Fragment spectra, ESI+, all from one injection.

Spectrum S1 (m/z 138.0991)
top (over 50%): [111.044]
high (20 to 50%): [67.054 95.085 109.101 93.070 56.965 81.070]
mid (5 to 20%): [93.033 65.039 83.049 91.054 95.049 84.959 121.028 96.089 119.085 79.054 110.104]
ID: Unassigned. It comes off at 387 s.

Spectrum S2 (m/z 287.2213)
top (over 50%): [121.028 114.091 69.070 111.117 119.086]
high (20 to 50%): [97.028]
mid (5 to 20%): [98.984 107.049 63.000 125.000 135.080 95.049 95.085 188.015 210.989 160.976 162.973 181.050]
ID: The ion is C16H31O4+. This scan alone may not settle the call. Confidence 0.93. It comes off at 387 s.
Assigned peaks: 135.080 C9H11O+; 119.086 C9H11+; 111.117 C8H15+; 107.049 C7H7O+; 97.028 C5H5O2+; 95.085 C7H11+; 95.049 C6H7O+; 69.070 C5H9+

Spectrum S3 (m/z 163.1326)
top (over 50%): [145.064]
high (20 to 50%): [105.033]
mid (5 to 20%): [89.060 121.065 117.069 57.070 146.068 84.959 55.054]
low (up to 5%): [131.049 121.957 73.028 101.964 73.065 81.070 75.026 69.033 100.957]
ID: C8H19O3+; most likely C8H18O3 as [M+H]+. No structure assigned. Some main peaks are unassigned, so the spectrum may be mixed. It comes off at 390 s.

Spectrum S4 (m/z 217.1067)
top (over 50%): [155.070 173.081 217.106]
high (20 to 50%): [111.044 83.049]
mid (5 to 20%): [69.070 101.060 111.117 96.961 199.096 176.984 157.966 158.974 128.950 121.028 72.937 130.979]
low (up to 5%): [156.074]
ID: Tentatively Lactone G (AA-DEG), O=C1CCCCC(=O)OCCOCCO1 (C10H16O5, [M+H]+). Confidence 0.60. It comes off at 390 s.
Structure candidates for C10H16O5 [M+H]+, most likely first: Lactone G (AA-DEG), O=C1CCCCC(=O)OCCOCCO1 0.60; none of these 0.40
Assigned peaks: 217.106 C10H17O5+ precursor; 199.096 C10H15O4+; 173.081 C8H13O4+; 155.070 C8H11O3+; 121.028 C7H5O2+; 111.117 C8H15+; 111.044 C6H7O2+; 101.060 C5H9O2+; 83.049 C5H7O+; 69.070 C5H9+

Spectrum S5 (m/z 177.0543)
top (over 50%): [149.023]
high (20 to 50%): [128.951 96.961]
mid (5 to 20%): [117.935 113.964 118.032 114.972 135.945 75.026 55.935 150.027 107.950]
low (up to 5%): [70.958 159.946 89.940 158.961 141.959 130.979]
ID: [M+H-H2O]+ of C10H10O4; probably Monoethyl phthalate, CCOC(=O)c1ccccc1C(=O)O or a near isomer. Confidence 0.78. It comes off at 391 s.
Structure candidates for C10H10O4 [M+H-H2O]+, most likely first: Monoethyl phthalate, CCOC(=O)c1ccccc1C(=O)O 0.26; none of these 0.74
Assigned peaks: 149.023 C8H5O3+

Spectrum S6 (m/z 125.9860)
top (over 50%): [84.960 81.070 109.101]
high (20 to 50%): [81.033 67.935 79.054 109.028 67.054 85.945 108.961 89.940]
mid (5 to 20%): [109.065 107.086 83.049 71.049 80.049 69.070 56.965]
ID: No confident match or formula. It comes off at 391 s.

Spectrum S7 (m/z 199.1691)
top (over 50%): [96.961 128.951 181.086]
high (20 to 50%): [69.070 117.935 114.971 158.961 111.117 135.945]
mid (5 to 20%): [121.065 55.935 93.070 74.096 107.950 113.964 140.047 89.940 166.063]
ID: C12H23O2+; most likely C12H22O2 as [M+H]+. No structure assigned. Some main peaks are unassigned, so the spectrum may be mixed. It comes off at 391 s.

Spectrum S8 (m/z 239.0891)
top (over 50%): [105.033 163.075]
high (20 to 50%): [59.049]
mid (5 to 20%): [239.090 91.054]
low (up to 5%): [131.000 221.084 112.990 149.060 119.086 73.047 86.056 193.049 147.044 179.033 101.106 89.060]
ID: Tentatively Lactone G (AA-DEG), O=C1CCCCC(=O)OCCOCCO1 (C10H16O5, [M+Na]+). Another ion of the same compound would help confirm this. Confidence 0.58. It comes off at 391 s.
Assigned peaks: 239.090 C10H16NaO5+ precursor; 163.075 C10H11O2+; 149.060 C9H9O2+; 105.033 C7H5O+; 91.054 C7H7+; 59.049 C3H7O+

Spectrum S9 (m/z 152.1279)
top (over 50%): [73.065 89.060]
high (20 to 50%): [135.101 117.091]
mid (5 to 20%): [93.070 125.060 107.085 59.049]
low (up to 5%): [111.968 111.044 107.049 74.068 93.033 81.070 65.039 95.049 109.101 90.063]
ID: Tentatively 2-(2-Ethoxyethoxy)ethanol, CCOCCOCCO (C6H14O3, [M+NH4]+). Confidence 0.54. It comes off at 392 s.
Structure candidates for C6H14O3 [M+NH4]+, most likely first: 2-(2-Ethoxyethoxy)ethanol, CCOCCOCCO 0.54; none of these 0.46
Assigned peaks: 135.101 C6H15O3+; 117.091 C6H13O2+; 89.060 C4H9O2+; 73.065 C4H9O+; 59.049 C3H7O+

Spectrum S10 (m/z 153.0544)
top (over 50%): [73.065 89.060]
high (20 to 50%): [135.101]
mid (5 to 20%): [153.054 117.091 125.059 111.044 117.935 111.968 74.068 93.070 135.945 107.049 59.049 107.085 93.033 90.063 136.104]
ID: The ion is C8H9O3+. It comes off at 393 s.

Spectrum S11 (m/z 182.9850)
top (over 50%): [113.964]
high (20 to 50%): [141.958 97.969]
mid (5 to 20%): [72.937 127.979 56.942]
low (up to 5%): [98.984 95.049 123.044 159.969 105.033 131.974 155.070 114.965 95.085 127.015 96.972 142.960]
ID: Likely inorganic or metal-containing ion. Confidence 0.80. It comes off at 393 s.

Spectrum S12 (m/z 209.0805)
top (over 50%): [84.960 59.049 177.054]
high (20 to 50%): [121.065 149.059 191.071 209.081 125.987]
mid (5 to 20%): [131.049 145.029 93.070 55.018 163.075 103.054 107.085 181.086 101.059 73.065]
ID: The ion is C11H13O4+. Confidence 1.00. It comes off at 393 s.
Structure candidates for C11H12O4 [M+H]+, most likely first: Sinapaldehyde, COc1cc(C=CC=O)cc(OC)c1O 0.19; Methyl ferulate, COC(=O)C=Cc1ccc(O)c(OC)c1 0.06; none of these 0.75
Assigned peaks: 209.081 C11H13O4+ precursor; 191.071 C11H11O3+; 181.086 C10H13O3+; 177.054 C10H9O3+; 163.075 C10H11O2+; 149.059 C9H9O2+; 145.029 C9H5O2+; 131.049 C9H7O+; 121.065 C8H9O+; 107.085 C8H11+; 103.054 C8H7+; 101.059 C5H9O2+; 93.070 C7H9+; 73.065 C4H9O+; 59.049 C3H7O+; 55.018 C3H3O+

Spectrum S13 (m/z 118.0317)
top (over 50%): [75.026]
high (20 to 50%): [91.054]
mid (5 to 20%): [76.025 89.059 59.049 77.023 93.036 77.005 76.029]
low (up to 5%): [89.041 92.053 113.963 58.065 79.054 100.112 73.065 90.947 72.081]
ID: Reads as aluminium adduct ion (AlC2H7N2O2+). Confidence 0.63. It comes off at 393 s.

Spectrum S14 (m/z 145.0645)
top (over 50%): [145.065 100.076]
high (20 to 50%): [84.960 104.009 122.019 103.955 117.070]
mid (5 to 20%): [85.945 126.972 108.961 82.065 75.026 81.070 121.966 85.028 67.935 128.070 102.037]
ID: The ion is C10H9O+. This scan alone may not settle the call. Some main peaks are unassigned, so the spectrum may be mixed. It comes off at 395 s.

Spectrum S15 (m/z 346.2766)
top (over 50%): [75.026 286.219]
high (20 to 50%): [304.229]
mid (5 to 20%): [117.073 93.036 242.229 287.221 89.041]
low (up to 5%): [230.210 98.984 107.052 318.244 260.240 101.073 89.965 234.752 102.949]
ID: Ranked ion formulas (unconfirmed): C19H40NO2S+ (80% of fragment height). Losses from the precursor: C3H6 to 304.229. It comes off at 395 s.

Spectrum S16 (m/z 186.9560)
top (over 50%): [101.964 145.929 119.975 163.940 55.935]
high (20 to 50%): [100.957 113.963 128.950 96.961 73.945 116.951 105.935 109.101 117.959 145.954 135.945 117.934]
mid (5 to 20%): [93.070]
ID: Likely inorganic or metal-containing ion. Confidence 0.80. It comes off at 396 s.

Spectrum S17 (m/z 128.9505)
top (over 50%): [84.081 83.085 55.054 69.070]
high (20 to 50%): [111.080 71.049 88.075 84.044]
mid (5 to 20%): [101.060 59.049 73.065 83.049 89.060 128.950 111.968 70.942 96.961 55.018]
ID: No annotation. It comes off at 396 s.

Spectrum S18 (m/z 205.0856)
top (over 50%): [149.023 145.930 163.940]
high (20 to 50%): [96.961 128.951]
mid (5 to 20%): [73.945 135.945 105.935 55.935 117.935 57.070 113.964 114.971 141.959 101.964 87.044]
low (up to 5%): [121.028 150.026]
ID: Tentatively Monobutyl phthalate, CCCCOC(=O)c1ccccc1C(=O)O (C12H14O4, [M+H-H2O]+). Some main peaks are unassigned, so the spectrum may be mixed. It comes off at 398 s.

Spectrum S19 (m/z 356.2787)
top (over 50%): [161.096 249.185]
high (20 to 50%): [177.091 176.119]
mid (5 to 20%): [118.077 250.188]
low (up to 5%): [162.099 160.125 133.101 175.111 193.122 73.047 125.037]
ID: Tentatively 1,4-bis(2-tert-butylperoxypropan-2-yl)benzene, CC(C)(C)OOC(C)(C)c1ccc(C(C)(C)OOC(C)(C)C)cc1 (C20H34O4, [M+NH4]+). Confidence 0.57. It comes off at 398 s.
Structure candidates for C20H34O4 [M+NH4]+, most likely first: 1,4-bis(2-tert-butylperoxypropan-2-yl)benzene, CC(C)(C)OOC(C)(C)c1ccc(C(C)(C)OOC(C)(C)C)cc1 0.57; none of these 0.43
Assigned peaks: 177.091 C11H13O2+; 176.119 C12H16O+•; 161.096 C11H13O+; 118.077 C9H10+•

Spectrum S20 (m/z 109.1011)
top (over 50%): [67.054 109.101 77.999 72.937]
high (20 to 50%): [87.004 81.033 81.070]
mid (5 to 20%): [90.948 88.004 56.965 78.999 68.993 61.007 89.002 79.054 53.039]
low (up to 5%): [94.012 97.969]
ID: Best ion formula, uncertain: C8H13+. Some main peaks are unassigned, so the spectrum may be mixed. It comes off at 398 s.

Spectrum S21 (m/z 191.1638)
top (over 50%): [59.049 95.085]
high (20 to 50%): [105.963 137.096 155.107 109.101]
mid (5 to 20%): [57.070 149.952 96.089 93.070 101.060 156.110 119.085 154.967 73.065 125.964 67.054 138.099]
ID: C10H23O3+; most likely C10H22O3 as [M+H]+. No structure assigned. Confidence 0.88. It comes off at 398 s.
Assigned peaks: 109.101 C8H13+; 101.060 C5H9O2+; 95.085 C7H11+; 93.070 C7H9+; 73.065 C4H9O+; 67.054 C5H7+; 59.049 C3H7O+; 57.070 C4H9+

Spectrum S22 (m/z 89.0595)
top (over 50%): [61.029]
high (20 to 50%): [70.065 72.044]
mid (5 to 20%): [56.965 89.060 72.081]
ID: Losses from the precursor: C2H4 to 61.029. Fragments with one fitting formula: 61.029 C2H5O2+. It comes off at 399 s.

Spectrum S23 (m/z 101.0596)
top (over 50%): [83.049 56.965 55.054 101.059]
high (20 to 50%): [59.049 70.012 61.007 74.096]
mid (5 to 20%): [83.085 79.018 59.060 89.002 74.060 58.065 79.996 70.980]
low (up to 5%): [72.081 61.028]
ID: The ion is C5H9O2+. May be an in-source fragment. It comes off at 401 s.

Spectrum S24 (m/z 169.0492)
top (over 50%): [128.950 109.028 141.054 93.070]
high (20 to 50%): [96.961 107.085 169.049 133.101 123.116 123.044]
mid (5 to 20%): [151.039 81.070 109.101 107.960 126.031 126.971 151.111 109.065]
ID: C8H9O4+; most likely C8H8O4 as [M+H]+. No structure assigned. Some main peaks are unassigned, so the spectrum may be mixed. It comes off at 401 s.

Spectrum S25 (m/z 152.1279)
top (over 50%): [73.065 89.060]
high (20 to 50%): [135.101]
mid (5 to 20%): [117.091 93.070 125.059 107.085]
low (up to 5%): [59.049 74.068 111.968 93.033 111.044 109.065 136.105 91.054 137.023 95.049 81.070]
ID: Tentatively 2-(2-Ethoxyethoxy)ethanol, CCOCCOCCO (C6H14O3, [M+NH4]+). Confidence 0.54. It comes off at 403 s.
Structure candidates for C6H14O3 [M+NH4]+, most likely first: 2-(2-Ethoxyethoxy)ethanol, CCOCCOCCO 0.54; none of these 0.46
Assigned peaks: 135.101 C6H15O3+; 117.091 C6H13O2+; 89.060 C4H9O2+; 73.065 C4H9O+; 59.049 C3H7O+

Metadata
The study covers: Aspergillaceae sp., Meruliaceae sp.
Mass spectrometer: Q Exactive Plus
Material: unwetted wood shavings
Extract: 50/50 methanol/water
Title: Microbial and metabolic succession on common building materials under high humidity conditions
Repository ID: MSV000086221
